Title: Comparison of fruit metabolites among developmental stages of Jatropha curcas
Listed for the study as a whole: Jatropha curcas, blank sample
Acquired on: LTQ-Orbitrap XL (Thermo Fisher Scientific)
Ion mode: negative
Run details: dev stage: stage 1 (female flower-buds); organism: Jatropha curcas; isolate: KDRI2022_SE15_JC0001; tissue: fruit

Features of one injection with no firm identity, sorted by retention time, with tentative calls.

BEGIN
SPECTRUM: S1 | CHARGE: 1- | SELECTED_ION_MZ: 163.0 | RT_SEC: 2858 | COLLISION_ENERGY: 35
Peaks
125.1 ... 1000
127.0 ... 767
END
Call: Reads as inorganic or metal-containing ion. A better scan would help confirm this. (p = 0.78)

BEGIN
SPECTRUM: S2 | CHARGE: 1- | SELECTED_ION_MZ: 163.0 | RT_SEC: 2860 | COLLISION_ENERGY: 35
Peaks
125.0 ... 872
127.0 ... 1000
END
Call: Reads as inorganic or metal-containing ion. A better scan would help confirm this. (p = 0.78)

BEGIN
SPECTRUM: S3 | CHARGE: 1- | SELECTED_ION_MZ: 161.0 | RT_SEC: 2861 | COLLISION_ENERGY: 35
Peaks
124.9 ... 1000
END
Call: Best ion formula, uncertain: C6H3Cl2O-. Possibly formed in the source.

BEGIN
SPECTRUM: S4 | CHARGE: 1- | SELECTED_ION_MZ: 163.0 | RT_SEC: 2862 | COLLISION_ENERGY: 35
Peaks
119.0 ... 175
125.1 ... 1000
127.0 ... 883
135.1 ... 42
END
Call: Reads as inorganic or metal-containing ion. A better scan would help confirm this. (p = 0.78)

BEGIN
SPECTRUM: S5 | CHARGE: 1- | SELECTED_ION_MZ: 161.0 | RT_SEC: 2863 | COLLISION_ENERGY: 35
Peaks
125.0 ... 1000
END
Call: Best ion formula, uncertain: C6H3Cl2O-. Possibly formed in the source.

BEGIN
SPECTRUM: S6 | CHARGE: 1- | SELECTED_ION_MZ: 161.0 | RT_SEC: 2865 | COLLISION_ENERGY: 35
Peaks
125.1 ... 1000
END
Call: Best ion formula, uncertain: C6H3Cl2O-. Possibly formed in the source.

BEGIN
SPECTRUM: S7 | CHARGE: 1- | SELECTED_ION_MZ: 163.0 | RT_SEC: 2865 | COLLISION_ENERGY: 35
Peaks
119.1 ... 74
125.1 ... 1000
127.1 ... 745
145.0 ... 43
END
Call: Reads as inorganic or metal-containing ion. A better scan would help confirm this. (p = 0.78)

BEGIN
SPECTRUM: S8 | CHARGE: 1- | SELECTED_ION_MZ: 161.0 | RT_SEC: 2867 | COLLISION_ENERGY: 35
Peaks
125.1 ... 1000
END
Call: The ion is C6H3Cl2O-. Possibly formed in the source.

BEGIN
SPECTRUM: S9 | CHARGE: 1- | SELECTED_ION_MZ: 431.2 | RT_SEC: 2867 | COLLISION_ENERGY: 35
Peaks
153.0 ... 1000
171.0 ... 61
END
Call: Tentatively the lipid LPA 18:3 (C21H37O7P, [M-H]-). A better scan would help confirm this. (p = 0.66)

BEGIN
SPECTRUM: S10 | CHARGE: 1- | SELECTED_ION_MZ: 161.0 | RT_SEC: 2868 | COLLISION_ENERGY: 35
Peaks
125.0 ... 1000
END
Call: Best ion formula, uncertain: C6H3Cl2O-. Possibly formed in the source.

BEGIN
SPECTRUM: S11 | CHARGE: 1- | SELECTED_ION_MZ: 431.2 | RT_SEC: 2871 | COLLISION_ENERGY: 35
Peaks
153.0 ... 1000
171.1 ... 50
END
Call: Best ion formula, uncertain: C21H36O7P-. A better scan would help confirm this.

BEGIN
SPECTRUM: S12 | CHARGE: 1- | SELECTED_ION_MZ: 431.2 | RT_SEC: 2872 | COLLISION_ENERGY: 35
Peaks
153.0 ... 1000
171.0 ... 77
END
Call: Best ion formula, uncertain: C21H36O7P-. A better scan would help confirm this.

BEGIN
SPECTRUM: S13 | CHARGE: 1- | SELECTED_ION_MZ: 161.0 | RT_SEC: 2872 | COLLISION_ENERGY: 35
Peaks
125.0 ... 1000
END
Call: Best ion formula, uncertain: C6H3Cl2O-. Possibly formed in the source.

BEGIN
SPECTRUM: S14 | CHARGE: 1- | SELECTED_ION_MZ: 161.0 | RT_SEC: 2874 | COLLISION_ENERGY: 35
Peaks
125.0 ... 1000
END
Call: Best ion formula, uncertain: C6H3Cl2O-. Possibly formed in the source.

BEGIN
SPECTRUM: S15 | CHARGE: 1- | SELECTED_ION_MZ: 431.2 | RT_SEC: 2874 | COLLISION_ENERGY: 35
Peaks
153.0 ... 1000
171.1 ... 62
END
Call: Best ion formula, uncertain: C21H36O7P-. A better scan would help confirm this.
